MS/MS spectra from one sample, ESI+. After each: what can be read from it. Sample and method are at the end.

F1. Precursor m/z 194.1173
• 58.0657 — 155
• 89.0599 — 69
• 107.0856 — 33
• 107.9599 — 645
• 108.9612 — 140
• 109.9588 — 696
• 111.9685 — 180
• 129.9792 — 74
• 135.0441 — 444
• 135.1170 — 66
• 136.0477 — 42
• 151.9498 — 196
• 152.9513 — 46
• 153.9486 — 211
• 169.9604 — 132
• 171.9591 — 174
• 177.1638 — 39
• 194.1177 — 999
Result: C11H16NO2+; most likely C11H15NO2 as [M+H]+. No structure assigned. Much of the strong signal is not assigned to this ion. It comes off at 4.4 min.

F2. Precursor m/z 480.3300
• 81.0701 — 129 C6H9+
• 95.0856 — 156 C7H11+
• 107.0856 — 120 C8H11+
• 109.1013 — 146 C8H13+
• 121.1012 — 132 C9H13+
• 133.1014 — 91 C10H13+
• 145.1012 — 105 C11H13+
• 147.1169 — 105 C11H15+
• 149.0963 — 233 C10H13O+
• 159.1170 — 260 C12H15+
• 173.1327 — 116 C13H17+
• 189.1278 — 98 C13H17O+
• 199.1480 — 92 C15H19+
• 253.1951 — 100 C19H25+
• 409.2735 — 999 C27H37O3+ (H9NO3 lost)
• 410.2770 — 319
• 427.2812 — 316
• 428.2857 — 107
Result: C27H46NO6+; most likely C27H42O6 as [M+NH4]+. No structure assigned. Class: Steroids and steroid derivatives. It comes off at 4.3 min.

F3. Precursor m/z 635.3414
• 73.0287 — 69 C3H5O2+
• 89.0598 — 55
• 133.0860 — 56
• 140.0678 — 95 C5H11NNaO2+
• 148.0734 — 295 C7H11NNaO+
• 180.1024 — 105 C10H14NO2+
• 190.0834 — 141
• 202.0838 — 999 C10H13NNaO2+
• 203.0875 — 73
• 281.1611 — 62
• 313.1510 — 170
• 315.1672 — 699
• 316.1707 — 72
• 325.1526 — 75
• 327.1675 — 305
• 492.2467 — 80
• 617.3348 — 135 C33H46N4NaO6+ (H2O lost)
• 618.3327 — 64
Result: Tentative composition C33H48N4NaO7+. It comes off at 4.2 min.

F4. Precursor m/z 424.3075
• 81.0701 — 195 C6H9+
• 93.0699 — 152 C7H9+
• 95.0856 — 218 C7H11+
• 107.0856 — 187 C8H11+
• 109.1013 — 168 C8H13+
• 121.1013 — 155 C9H13+
• 145.1013 — 151 C11H13+
• 159.1171 — 226 C12H15+
• 281.1282 — 185
• 299.1385 — 799
• 300.1421 — 197
• 335.2361 — 347 C24H31O+ (H11NO4 lost)
• 353.2479 — 999 C24H33O2+ (H9NO3 lost)
• 354.2515 — 292
• 371.2585 — 998 C24H35O3+ (2 H2O + NH3 lost)
• 372.2621 — 285
• 389.2693 — 951 C24H37O4+ (H2O + NH3 lost)
• 390.2723 — 290
Result: C24H42NO5+; most likely C24H38O5 as [M+NH4]+. No structure assigned. A better scan would help confirm this. It comes off at 4.3 min.
Possible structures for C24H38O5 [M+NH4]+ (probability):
  CC(CCC(=O)O)C1CCC2C3=C(CC(O)C21C)C1(C)CCC(O)CC1CC3O: 0.23
  none of these: 0.77

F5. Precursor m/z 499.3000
• 81.0702 — 25 C6H9+
• 93.0701 — 19 C7H9+
• 95.0857 — 33 C7H11+
• 107.0854 — 27 C8H11+
• 109.1012 — 36 C8H13+
• 119.0853 — 16 C9H11+
• 121.1013 — 18 C9H13+
• 133.1010 — 18 C10H13+
• 135.1169 — 17 C10H15+
• 147.1171 — 20 C11H15+
• 149.0964 — 40 C10H13O+
• 150.0994 — 16
• 159.1170 — 17 C12H15+
• 334.1545 — 24
• 423.2893 — 20
• 481.2934 — 215 C28H42NaO5+ (H2O lost)
• 482.2959 — 75
• 499.3030 — 999 precursor
Result: C28H44NaO6+; most likely C28H44O6 as [M+Na]+. No structure assigned. It comes off at 4.3 min.

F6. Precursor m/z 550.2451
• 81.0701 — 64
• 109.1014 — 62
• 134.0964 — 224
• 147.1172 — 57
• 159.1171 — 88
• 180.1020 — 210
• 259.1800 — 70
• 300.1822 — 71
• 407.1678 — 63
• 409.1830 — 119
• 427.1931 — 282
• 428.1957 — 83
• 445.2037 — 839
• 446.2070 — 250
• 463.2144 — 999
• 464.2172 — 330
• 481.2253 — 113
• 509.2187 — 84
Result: Ranked ion formulas (unconfirmed): C31H36NO8+, score 0.50. Fragments with one fitting formula: 159.1171 C12H15+, 147.1172 C11H15+, 134.0964 C9H12N+, 109.1014 C8H13+, 81.0701 C6H9+. It comes off at 4.2 min.

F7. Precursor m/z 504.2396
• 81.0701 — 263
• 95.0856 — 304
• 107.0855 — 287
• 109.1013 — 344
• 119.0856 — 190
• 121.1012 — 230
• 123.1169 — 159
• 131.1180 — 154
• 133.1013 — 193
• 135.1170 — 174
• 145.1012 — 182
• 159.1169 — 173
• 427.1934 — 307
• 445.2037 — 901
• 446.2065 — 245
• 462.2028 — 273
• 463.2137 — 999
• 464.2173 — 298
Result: Ranked ion formulas (unconfirmed): C30H34NO6+, score 0.27; C18H38N3O13+, score 0.13. Fragments with one fitting formula: 159.1169 C12H15+, 145.1012 C11H13+, 135.1170 C10H15+, 133.1013 C10H13+, 123.1169 C9H15+, 121.1012 C9H13+, 119.0856 C9H11+, 109.1013 C8H13+, 107.0855 C8H11+, 95.0856 C7H11+, 81.0701 C6H9+. It comes off at 4.2 min.

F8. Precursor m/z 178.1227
• 58.0657 — 188 C3H8N+
• 59.0497 — 35 C3H7O+
• 59.0734 — 14
• 91.0543 — 93 C7H7+ (C4H9NO lost)
• 95.0856 — 18 C7H11+ (C4H5NO lost)
• 107.0853 — 15
• 119.0492 — 398 C8H7O+ (C3H9N lost)
• 119.0855 — 18 C9H11+ (C2H5NO lost)
• 120.0526 — 31
• 121.1011 — 17 C9H13+ (C2H3NO lost)
• 122.0602 — 33 C7H8NO+ (C4H8 lost)
• 128.9508 — 37
• 133.1015 — 18 C10H13+ (CH3NO lost)
• 135.9453 — 12
• 146.9615 — 20
• 149.0234 — 44
• 155.9745 — 13
• 178.1228 — 999 precursor
Result: [M]+ of C11H16NO; best candidate, uncertain: trimethyl(phenacyl)azanium, C[N+](C)(C)CC(=O)c1ccccc1. It comes off at 4.2 min.
Possible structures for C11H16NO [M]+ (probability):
  trimethyl(phenacyl)azanium, C[N+](C)(C)CC(=O)c1ccccc1: 0.61
  none of these: 0.39

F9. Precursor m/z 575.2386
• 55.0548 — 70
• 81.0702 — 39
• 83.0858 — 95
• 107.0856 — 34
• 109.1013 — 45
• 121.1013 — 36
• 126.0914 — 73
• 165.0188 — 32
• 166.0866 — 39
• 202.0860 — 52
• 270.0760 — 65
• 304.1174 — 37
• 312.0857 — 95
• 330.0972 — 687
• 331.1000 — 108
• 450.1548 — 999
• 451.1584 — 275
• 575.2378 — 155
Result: Fragments with one fitting formula: 83.0858 C6H11+, 55.0548 C4H7+. It comes off at 4.3 min.

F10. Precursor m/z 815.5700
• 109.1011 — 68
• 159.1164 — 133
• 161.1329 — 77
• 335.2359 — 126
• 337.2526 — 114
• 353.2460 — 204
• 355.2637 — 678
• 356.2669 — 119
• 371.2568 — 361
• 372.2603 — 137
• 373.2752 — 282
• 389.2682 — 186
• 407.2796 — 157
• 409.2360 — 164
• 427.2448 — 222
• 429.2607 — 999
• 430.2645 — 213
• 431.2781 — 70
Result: Fragments with one fitting formula: 161.1329 C12H17+, 159.1164 C12H15+, 109.1011 C8H13+. It comes off at 4.2 min.

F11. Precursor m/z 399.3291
• 69.0703 — 398 C5H9+
• 81.0701 — 736 C6H9+
• 95.0857 — 999 C7H11+
• 107.0857 — 459 C8H11+
• 109.1013 — 746 C8H13+
• 119.0856 — 327 C9H11+
• 121.1013 — 415 C9H13+
• 133.1013 — 336 C10H13+
• 135.1170 — 330 C10H15+
• 145.1013 — 521 C11H13+
• 147.1169 — 416 C11H15+
• 149.1327 — 324 C11H17+
• 159.1171 — 507 C12H15+
• 161.1327 — 419 C12H17+
• 363.3048 — 332 C27H39+ (2 H2O lost)
• 381.3173 — 783 C27H41O+ (H2O lost)
• 382.3209 — 320
• 399.3281 — 981 precursor
Result: Tentative composition C27H43O2+. It comes off at 4.4 min.

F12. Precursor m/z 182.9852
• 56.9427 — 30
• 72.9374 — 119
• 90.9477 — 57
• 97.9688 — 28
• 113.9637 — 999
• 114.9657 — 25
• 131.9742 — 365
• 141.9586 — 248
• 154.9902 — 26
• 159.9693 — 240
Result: Likely inorganic or metal-containing ion. It comes off at 4.2 min.

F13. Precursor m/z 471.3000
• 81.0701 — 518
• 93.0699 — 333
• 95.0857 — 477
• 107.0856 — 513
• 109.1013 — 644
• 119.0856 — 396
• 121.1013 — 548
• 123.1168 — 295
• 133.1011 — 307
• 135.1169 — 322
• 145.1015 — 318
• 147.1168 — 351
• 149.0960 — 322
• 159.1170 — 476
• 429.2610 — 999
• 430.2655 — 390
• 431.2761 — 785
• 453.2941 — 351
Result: Fragments with one fitting formula: 159.1170 C12H15+, 147.1168 C11H15+, 145.1015 C11H13+, 135.1169 C10H15+, 133.1011 C10H13+, 123.1168 C9H15+, 121.1013 C9H13+, 119.0856 C9H11+, 109.1013 C8H13+, 107.0856 C8H11+, 95.0857 C7H11+, 93.0699 C7H9+, 81.0701 C6H9+. It comes off at 4.3 min.

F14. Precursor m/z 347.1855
• 81.0700 — 180 C6H9+
• 95.0856 — 261 C7H11+
• 107.0857 — 157 C8H11+
• 109.1013 — 476 C8H13+
• 121.1012 — 154 C9H13+
• 149.0963 — 140 C10H13O+
• 161.0602 — 158 C10H9O2+
• 161.1330 — 125 C12H17+
• 179.0707 — 195 C10H11O3+
• 180.1015 — 101
• 255.1749 — 234 C18H23O+ (C2H4O4 lost)
• 283.1694 — 444 C19H23O2+ (CH2O2 + H2O lost)
• 284.1746 — 111
• 301.1789 — 208 C19H25O3+ (CH2O2 lost)
• 303.1926 — 505
• 304.1969 — 133
• 329.1751 — 167 C20H25O4+ (H2O lost)
• 347.1834 — 999 precursor
Result: Composition C20H27O5+; not identified further. It comes off at 4.3 min.

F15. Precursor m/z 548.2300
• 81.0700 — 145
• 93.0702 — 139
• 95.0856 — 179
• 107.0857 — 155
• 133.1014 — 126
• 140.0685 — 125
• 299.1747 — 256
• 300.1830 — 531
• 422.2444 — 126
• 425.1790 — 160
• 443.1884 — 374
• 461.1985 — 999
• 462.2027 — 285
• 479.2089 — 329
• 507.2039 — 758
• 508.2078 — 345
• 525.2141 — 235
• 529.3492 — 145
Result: Fragments with one fitting formula: 133.1014 C10H13+, 107.0857 C8H11+, 95.0856 C7H11+, 93.0702 C7H9+, 81.0700 C6H9+. It comes off at 4.3 min.

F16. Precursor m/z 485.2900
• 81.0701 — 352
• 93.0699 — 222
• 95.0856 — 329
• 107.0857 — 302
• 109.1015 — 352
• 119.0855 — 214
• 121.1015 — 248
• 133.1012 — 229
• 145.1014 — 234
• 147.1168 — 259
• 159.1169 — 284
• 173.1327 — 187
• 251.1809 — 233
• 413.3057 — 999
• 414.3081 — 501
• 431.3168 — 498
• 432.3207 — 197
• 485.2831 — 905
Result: Fragments with one fitting formula: 173.1327 C13H17+, 159.1169 C12H15+, 147.1168 C11H15+, 145.1014 C11H13+, 133.1012 C10H13+, 121.1015 C9H13+, 119.0855 C9H11+, 109.1015 C8H13+, 107.0857 C8H11+, 95.0856 C7H11+, 93.0699 C7H9+, 81.0701 C6H9+. It comes off at 4.3 min.

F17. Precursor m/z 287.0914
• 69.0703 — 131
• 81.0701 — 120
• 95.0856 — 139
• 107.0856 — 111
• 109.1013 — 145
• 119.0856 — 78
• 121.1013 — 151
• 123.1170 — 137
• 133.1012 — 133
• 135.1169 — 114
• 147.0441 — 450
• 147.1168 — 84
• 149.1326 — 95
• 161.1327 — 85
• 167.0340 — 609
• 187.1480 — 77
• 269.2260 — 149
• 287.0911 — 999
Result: [M+H]+ of C16H14O5; best candidate, uncertain: Sakuranetin, COc1cc(O)c2c(c1)OC(c1ccc(O)cc1)CC2=O. It comes off at 4.4 min.

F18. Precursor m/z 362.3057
• 57.0704 — 77 C4H9+
• 58.0657 — 161 C3H8N+
• 81.0701 — 33 C6H9+
• 91.0543 — 451 C7H7+
• 92.0577 — 33
• 93.0699 — 33 C7H9+
• 95.0857 — 37 C7H11+
• 107.0857 — 33 C8H11+
• 109.1013 — 38 C8H13+
• 121.1012 — 42 C9H13+
• 149.0235 — 66
• 149.0963 — 30 C10H13O+
• 179.0705 — 68
• 203.1066 — 28
• 270.2427 — 223 C16H32NO2+ (C7H8 lost)
• 271.2463 — 39
• 345.2058 — 38
• 362.3057 — 999 precursor
Result: Likely C[N+](C)(CCCCCCCCCCCCCC(=O)O)Cc1ccccc1 or a close isomer (C23H40NO2, [M]+). Class: Benzene and substituted derivatives. It comes off at 4.4 min.
Possible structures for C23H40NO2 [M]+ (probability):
  C[N+](C)(CCCCCCCCCCCCCC(=O)O)Cc1ccccc1: 0.75
  none of these: 0.25

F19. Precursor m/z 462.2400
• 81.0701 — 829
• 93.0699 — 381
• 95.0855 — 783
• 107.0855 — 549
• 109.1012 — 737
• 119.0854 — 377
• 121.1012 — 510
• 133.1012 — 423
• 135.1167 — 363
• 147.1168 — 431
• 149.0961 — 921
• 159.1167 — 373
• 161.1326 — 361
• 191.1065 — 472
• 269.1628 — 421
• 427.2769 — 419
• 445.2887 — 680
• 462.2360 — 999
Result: Fragments with one fitting formula: 161.1326 C12H17+, 159.1167 C12H15+, 147.1168 C11H15+, 135.1167 C10H15+, 133.1012 C10H13+, 121.1012 C9H13+, 119.0854 C9H11+, 109.1012 C8H13+, 107.0855 C8H11+, 95.0855 C7H11+, 93.0699 C7H9+, 81.0701 C6H9+. It comes off at 4.4 min.

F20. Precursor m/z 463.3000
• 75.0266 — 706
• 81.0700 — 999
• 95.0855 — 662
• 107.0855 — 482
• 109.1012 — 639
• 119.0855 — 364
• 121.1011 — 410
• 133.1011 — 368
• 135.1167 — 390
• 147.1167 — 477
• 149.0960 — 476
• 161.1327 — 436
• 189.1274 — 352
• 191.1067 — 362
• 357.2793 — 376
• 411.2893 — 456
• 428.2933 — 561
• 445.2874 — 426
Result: Ranked ion formulas (unconfirmed): C26H43N2O3S+, score 0.13; C24H48O4PS+, score 0.12. Fragments with one fitting formula: 161.1327 C12H17+, 147.1167 C11H15+, 135.1167 C10H15+, 133.1011 C10H13+, 121.1011 C9H13+, 119.0855 C9H11+, 109.1012 C8H13+, 107.0855 C8H11+, 95.0855 C7H11+, 81.0700 C6H9+. It comes off at 4.5 min.

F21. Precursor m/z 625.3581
• 108.0808 — 157 C7H10N+
• 126.0914 — 66 C7H12NO+
• 150.0915 — 383 C9H12NO+
• 151.0950 — 31
• 166.0864 — 173 C9H12NO2+
• 180.1026 — 40 C10H14NO2+
• 182.1177 — 999 C10H16NO2+
• 183.1210 — 100
• 208.0969 — 179 C11H14NO3+
• 233.1653 — 52 C14H21N2O+
• 275.1753 — 160 C16H23N2O2+
• 291.1699 — 544 C16H23N2O3+
• 292.1732 — 93
• 301.1546 — 49 C17H21N2O3+
• 307.2011 — 551 C17H27N2O3+
• 308.2048 — 105
• 333.1804 — 134 C18H25N2O4+
• 351.1930 — 35
Result: Tentative composition C34H49N4O7+. It comes off at 4.3 min.

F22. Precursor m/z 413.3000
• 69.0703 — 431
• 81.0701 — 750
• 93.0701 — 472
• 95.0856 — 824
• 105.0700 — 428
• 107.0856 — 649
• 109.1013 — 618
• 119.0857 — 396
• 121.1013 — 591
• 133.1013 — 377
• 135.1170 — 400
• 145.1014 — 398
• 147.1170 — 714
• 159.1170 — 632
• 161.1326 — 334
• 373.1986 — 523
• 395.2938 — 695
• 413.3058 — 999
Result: Ranked ion formulas (unconfirmed): C22H41N2O5+, score 0.17. Fragments with one fitting formula: 161.1326 C12H17+, 159.1170 C12H15+, 147.1170 C11H15+, 145.1014 C11H13+, 135.1170 C10H15+, 133.1013 C10H13+, 121.1013 C9H13+, 119.0857 C9H11+, 109.1013 C8H13+, 107.0856 C8H11+, 105.0700 C8H9+, 95.0856 C7H11+, 93.0701 C7H9+, 81.0701 C6H9+, 69.0703 C5H9+. It comes off at 4.3 min.

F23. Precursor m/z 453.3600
• 81.0701 — 359 C6H9+
• 85.0649 — 643 C5H9O+
• 95.0856 — 386 C7H11+
• 107.0857 — 405 C8H11+
• 109.1013 — 450 C8H13+
• 119.0856 — 270 C9H11+
• 121.1012 — 394 C9H13+
• 125.0962 — 975 C8H13O+
• 133.1012 — 267 C10H13+
• 145.1012 — 306 C11H13+
• 159.1170 — 313 C12H15+
• 253.1949 — 481
• 283.2417 — 476
• 381.3158 — 999 C27H41O+ (H8O4 lost)
• 382.3193 — 319
• 399.3270 — 395 C27H43O2+ (3 H2O lost)
• 411.2508 — 994
• 412.2534 — 406
Result: Tentatively 5beta-Bufol, CC(CCCC(C)(O)CO)C1CCC2C3C(O)CC4CC(O)CCC4(C)C3CC(O)C12C or a related isomer (C27H48O5, [M+H]+). Class: Steroids and steroid derivatives. It comes off at 4.2 min.

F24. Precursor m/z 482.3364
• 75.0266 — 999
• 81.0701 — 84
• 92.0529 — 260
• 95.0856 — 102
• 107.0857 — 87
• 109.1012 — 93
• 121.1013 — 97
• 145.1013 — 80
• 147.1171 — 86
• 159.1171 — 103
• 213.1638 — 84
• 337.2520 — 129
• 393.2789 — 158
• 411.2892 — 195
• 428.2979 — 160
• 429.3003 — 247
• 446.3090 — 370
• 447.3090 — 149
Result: Fragments with one fitting formula: 159.1171 C12H15+, 147.1171 C11H15+, 145.1013 C11H13+, 121.1013 C9H13+, 109.1012 C8H13+, 107.0857 C8H11+, 95.0856 C7H11+, 81.0701 C6H9+. It comes off at 4.4 min.

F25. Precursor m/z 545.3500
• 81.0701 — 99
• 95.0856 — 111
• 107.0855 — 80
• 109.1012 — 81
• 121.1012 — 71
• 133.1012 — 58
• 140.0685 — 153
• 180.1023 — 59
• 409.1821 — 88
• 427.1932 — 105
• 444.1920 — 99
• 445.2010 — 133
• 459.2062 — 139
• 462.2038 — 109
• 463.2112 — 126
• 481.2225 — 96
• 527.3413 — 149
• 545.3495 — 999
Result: Tentative composition C32H49O7+. A better scan would help confirm this. It comes off at 4.3 min.

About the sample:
Species: Rattus norvegicus
Acquired on: Q Exactive
Material: feces
Dataset: ONR RatStudy
